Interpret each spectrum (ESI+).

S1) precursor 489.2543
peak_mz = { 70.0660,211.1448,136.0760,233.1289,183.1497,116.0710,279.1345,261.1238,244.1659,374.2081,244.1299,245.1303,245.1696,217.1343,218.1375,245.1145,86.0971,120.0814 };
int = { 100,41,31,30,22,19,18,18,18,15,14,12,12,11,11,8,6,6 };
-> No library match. No confident formula. By mass alone: 136.0760 C8H10NO+, 120.0814 C8H10N+, 116.0710 C5H10NO2+, 86.0971 C5H12N+. It comes off at 54 s.

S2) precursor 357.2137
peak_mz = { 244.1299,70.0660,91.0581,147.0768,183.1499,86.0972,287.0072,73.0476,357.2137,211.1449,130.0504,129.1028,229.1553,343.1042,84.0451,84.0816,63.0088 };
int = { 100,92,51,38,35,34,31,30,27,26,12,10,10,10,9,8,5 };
ion = ["C10H18N3O4+","C4H8N+","","C5H11N2O3+","C10H19N2O+","C5H12N+","","","C16H29N4O5+ (precursor)","C11H19N2O2+","C5H8NO3+","C6H13N2O+","C11H21N2O3+","","C4H6NO+","C5H10N+","CH3O3+"]
-> Tentatively Ile-Pro-Gln, CCC(C)C(N)C(=O)N1CCCC1C(=O)NC(CCC(N)=O)C(=O)O or a related isomer (C16H28N4O5, [M+H]+). Confidence 0.52. It comes off at 55 s.
Structure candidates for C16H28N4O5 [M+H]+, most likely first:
Leu-Pro-Gln, CC(C)CC(N)C(=O)N1CCCC1C(=O)NC(CCC(N)=O)C(=O)O: 24%
Ile-Pro-Gln, CCC(C)C(N)C(=O)N1CCCC1C(=O)NC(CCC(N)=O)C(=O)O: 15%
something else: 61%

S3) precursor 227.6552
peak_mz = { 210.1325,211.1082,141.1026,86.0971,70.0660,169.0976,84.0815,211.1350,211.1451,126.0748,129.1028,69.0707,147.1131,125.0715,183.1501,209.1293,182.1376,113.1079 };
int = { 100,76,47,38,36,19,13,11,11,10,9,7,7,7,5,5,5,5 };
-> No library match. No confident formula. It comes off at 80 s.

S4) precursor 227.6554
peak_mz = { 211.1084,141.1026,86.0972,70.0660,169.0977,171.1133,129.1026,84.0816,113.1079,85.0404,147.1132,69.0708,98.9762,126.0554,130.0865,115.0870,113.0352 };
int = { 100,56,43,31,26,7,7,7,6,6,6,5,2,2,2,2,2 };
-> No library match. No confident formula. It comes off at 141 s.

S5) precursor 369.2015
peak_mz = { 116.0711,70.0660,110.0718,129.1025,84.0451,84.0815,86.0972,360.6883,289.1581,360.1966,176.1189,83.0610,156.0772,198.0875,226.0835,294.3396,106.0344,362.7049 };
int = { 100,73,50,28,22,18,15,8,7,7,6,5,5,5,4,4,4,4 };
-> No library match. No confident formula. By mass alone: 129.1025 C6H13N2O+, 116.0711 C5H10NO2+, 110.0718 C5H8N3+, 86.0972 C5H12N+, 84.0815 C5H10N+, 84.0451 C4H6NO+, 83.0610 C4H7N2+. It comes off at 189 s.

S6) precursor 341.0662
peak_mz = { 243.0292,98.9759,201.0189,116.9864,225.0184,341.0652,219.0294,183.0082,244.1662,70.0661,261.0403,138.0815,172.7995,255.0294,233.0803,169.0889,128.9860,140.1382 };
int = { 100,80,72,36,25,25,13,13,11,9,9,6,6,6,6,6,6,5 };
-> Likely calcium adduct ion: CaC12H17N2O7+. Confidence 0.55. It comes off at 195 s.

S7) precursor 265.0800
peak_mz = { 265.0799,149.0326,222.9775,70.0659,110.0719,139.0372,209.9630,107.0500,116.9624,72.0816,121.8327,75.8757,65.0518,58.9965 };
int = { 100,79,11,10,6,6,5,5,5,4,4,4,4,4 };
ion = ["C10H14N2NaO5+ (precursor)","C5H6N2NaO2+","","C4H8N+","","C5H8NaO3+","","C7H7O+","","C4H10N+","","","",""]
-> Likely Thymidine, Cc1cn(C2CC(O)C(CO)O2)c(=O)[nH]c1=O or a close isomer (C10H14N2O5, [M+Na]+). Class: Pyrimidine nucleosides. Confidence 0.70. It comes off at 196 s.
Structure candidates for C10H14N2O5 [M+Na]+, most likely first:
Thymidine, Cc1cn(C2CC(O)C(CO)O2)c(=O)[nH]c1=O: 46%
Cc1cn(C2OCC(O)C2CO)c(=O)nc1O: 4%
something else: 50%

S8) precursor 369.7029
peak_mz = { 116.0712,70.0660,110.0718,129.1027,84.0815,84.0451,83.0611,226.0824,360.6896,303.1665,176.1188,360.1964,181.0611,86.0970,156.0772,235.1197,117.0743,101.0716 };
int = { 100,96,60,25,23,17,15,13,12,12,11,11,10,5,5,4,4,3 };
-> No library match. No confident formula. By mass alone: 156.0772 C6H10N3O2+, 129.1027 C6H13N2O+, 116.0712 C5H10NO2+, 110.0718 C5H8N3+, 86.0970 C5H12N+, 84.0815 C5H10N+, 84.0451 C4H6NO+, 83.0611 C4H7N2+. It comes off at 198 s.

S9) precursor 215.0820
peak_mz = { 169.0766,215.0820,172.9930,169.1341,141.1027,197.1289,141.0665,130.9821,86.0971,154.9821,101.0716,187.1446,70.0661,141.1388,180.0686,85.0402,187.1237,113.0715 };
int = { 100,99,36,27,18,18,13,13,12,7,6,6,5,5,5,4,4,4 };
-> Tentative composition C12H11N2O2+. This spectrum alone may not be enough to confirm it. It comes off at 232 s.

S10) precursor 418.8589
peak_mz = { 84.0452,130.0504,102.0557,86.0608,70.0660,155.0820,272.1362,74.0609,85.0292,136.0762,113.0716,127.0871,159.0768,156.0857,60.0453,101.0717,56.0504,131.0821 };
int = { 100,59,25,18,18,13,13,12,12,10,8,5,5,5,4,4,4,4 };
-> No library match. No confident formula. By mass alone: 159.0768 C6H11N2O3+, 155.0820 C7H11N2O2+, 136.0762 C8H10NO+, 130.0504 C5H8NO3+, 127.0871 C6H11N2O+, 113.0716 C5H9N2O+, 102.0557 C4H8NO2+, 86.0608 C4H8NO+, 85.0292 C4H5O2+, 84.0452 C4H6NO+. It comes off at 246 s.

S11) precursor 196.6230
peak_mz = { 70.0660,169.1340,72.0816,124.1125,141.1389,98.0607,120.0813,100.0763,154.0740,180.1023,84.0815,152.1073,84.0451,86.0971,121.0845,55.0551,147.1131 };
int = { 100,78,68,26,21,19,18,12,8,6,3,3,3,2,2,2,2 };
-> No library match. No confident formula. It comes off at 277 s.

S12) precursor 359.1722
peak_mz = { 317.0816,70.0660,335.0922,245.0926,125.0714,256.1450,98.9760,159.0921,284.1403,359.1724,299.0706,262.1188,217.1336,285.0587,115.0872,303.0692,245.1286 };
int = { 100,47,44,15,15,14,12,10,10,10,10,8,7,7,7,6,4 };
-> Composition C18H23N4O4+; not identified further. Much of the strong signal is not assigned to this ion. It comes off at 282 s.

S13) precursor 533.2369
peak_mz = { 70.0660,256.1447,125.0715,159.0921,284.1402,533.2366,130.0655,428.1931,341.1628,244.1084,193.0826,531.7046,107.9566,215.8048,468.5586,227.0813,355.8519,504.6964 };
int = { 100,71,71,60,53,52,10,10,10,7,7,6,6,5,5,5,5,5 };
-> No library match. No confident formula. By mass alone: 159.0921 C10H11N2+, 130.0655 C9H8N+, 125.0715 C6H9N2O+. It comes off at 293 s.

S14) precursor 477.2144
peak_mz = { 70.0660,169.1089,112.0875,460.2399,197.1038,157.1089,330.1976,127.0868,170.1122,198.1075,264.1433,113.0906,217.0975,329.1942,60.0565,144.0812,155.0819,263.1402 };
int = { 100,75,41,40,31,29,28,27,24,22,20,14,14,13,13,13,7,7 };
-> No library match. No confident formula. By mass alone: 169.1089 C7H13N4O+, 157.1089 C6H13N4O+, 155.0819 C7H11N2O2+, 144.0812 C10H10N+, 127.0868 C6H11N2O+, 112.0875 C5H10N3+. It comes off at 304 s.

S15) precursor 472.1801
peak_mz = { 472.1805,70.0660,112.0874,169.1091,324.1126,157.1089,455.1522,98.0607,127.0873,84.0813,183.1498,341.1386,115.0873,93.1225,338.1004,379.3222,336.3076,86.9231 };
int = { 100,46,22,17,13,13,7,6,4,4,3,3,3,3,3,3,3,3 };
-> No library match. No confident formula. By mass alone: 169.1091 C7H13N4O+, 157.1089 C6H13N4O+, 127.0873 C6H11N2O+, 115.0873 C5H11N2O+, 112.0874 C5H10N3+, 98.0607 C5H8NO+, 84.0813 C5H10N+. It comes off at 304 s.

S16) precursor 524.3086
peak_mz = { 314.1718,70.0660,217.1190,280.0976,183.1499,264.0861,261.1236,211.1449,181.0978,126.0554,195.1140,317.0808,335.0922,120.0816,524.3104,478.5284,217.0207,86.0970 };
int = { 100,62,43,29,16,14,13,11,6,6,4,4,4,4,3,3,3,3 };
ion = ["C14H24N3O5+","C4H8N+","C9H17N2O4+","C17H14NO3+","C10H19N2O+","C11H12N4O4+•","C14H17N2O3+","C11H19N2O2+","C9H13N2O2+","C6H8NO2+","C10H15N2O2+","","","","C25H42N5O7+ (precursor)","","",""]
-> C25H42N5O7+; most likely C25H41N5O7 as [M+H]+. No structure assigned. Class: Polypeptides. This scan alone may not settle the call. Confidence 0.92. It comes off at 311 s.
Structure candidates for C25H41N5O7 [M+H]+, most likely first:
CCC(C)C(NC(=O)C1CCCN1)C(=O)N1CCCC1C(=O)N1CCCC1C(=O)NC(C(=O)O)C(C)O (in silico): 11%
something else: 89%

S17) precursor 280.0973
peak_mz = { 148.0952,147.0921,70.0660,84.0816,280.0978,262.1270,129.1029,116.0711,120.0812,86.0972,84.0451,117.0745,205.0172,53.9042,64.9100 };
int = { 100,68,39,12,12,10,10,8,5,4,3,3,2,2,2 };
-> Tentative composition C17H14NO3+. Possibly formed in the source. Much of the strong signal is not assigned to this ion. It comes off at 317 s.

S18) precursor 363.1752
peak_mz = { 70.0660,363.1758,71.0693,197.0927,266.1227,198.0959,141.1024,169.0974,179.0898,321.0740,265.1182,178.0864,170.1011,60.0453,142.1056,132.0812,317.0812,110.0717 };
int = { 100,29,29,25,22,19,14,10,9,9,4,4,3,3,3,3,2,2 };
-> Tentative composition C18H24N3O5+. The selected precursor is its M+1 isotope peak. Confidence 0.60. It comes off at 318 s.

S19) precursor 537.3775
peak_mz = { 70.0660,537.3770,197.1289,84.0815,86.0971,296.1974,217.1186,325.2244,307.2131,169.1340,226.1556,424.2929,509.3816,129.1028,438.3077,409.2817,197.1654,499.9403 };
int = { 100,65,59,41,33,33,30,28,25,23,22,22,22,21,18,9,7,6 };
ion = ["C4H8N+","C27H49N6O5+ (precursor)","C10H17N2O2+","C5H10N+","C5H12N+","C15H26N3O3+","C9H17N2O4+","C16H29N4O3+","C16H27N4O2+","C9H17N2O+","C11H20N3O2+","C21H38N5O4+","C26H49N6O4+ (CO lost)","C6H13N2O+","","C21H37N4O4+","C11H21N2O+",""]
-> Tentative composition C27H49N6O5+. Confidence 0.84. It comes off at 324 s.

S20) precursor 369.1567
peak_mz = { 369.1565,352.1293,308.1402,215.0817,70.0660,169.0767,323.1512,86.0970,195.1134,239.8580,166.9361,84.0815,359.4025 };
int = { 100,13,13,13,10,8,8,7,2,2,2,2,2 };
ion = ["C19H21N4O4+ (precursor)","","C18H18N3O2+ (CH3NO2 lost)","C12H11N2O2+","C4H8N+","C11H9N2+","C18H19N4O2+ (CH2O2 lost)","C5H12N+","C10H15N2O2+","","","C5H10N+",""]
-> Composition C19H21N4O4+; not identified further. Confidence 0.95. It comes off at 326 s.

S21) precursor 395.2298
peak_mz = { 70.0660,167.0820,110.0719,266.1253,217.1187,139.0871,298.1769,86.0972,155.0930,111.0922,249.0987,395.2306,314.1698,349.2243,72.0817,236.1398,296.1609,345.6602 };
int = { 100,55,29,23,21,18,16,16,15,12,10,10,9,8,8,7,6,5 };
ion = ["C4H8N+","C8H11N2O2+","C5H8N3+","","C9H17N2O4+","C7H11N2O+","C14H24N3O4+ (C5H7NO lost)","C5H12N+","C6H11N4O+","C6H11N2+","C11H13N4O3+","C19H31N4O5+ (precursor)","","C18H29N4O3+ (CH2O2 lost)","C4H10N+","C12H18N3O2+","C14H22N3O4+ (C5H9NO lost)",""]
-> C19H31N4O5+; most likely C19H30N4O5 as [M+H]+. No structure assigned. Confidence 0.85. It comes off at 329 s.

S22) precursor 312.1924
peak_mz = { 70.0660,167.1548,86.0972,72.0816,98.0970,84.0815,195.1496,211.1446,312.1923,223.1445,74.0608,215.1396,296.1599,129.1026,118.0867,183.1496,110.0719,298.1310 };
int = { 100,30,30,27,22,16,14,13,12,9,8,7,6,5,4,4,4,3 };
ion = ["C4H8N+","C10H19N2+","C5H12N+","C4H10N+","C6H12N+","C5H10N+","C11H19N2O+","C11H19N2O2+","C15H26N3O4+ (precursor)","C12H19N2O2+ (C3H7NO2 lost)","C3H8NO+","C10H19N2O3+ (C5H7NO lost)","","C6H13N2O+","C5H12NO2+","C10H19N2O+","",""]
-> C15H26N3O4+; most likely C15H25N3O4 as [M+H]+. No structure assigned. Confidence 0.84. It comes off at 331 s.

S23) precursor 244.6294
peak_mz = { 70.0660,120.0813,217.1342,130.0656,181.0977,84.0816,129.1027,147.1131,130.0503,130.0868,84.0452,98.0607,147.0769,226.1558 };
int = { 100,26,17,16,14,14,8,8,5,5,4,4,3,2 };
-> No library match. No confident formula. It comes off at 331 s.

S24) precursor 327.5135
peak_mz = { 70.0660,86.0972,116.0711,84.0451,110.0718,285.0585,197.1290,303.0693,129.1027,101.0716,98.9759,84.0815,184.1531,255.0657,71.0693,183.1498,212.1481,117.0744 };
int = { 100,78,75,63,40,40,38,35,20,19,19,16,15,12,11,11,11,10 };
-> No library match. No confident formula. By mass alone: 116.0711 C5H10NO2+, 110.0718 C5H8N3+, 101.0716 C4H9N2O+, 86.0972 C5H12N+, 84.0815 C5H10N+, 84.0451 C4H6NO+. It comes off at 338 s.

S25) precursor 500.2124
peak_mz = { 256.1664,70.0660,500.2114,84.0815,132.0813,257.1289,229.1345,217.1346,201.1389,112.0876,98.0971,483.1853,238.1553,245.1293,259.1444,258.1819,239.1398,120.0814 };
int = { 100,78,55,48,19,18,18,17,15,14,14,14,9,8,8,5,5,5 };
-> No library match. No confident formula. Precursor loses NH3 to 483.1853. By mass alone: 132.0813 C9H10N+, 112.0876 C5H10N3+, 98.0971 C6H12N+, 84.0815 C5H10N+. It comes off at 351 s.

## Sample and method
Organism or sample type: Pseudomonas fluorescens
Acquired on: Q Exactive
Study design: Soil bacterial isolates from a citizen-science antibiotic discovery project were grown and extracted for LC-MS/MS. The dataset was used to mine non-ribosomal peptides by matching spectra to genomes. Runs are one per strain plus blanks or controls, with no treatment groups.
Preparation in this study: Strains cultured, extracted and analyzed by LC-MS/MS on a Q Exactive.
Strain: PgKB31
Title: Tiny Earth JGI strains Batch 1
Tags: Tiny Earth, JGI, Antibiotic Discovery
Accession: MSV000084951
